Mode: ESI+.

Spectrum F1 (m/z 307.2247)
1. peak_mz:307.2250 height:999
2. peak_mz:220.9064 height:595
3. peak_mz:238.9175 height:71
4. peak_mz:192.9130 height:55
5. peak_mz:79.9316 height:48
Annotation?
Best ion formula, uncertain: C17H32NaO3+. This ion alone may not settle the call. tR 7.6 min.

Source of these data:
Organism or sample type: Mus musculus
Acquired on: Q Exactive
Method: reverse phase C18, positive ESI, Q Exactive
Material: colon
Extract: methanol-water (1:1)
Study: ABX 3D Mouse Plates 1-16
Keywords: 3DMouse
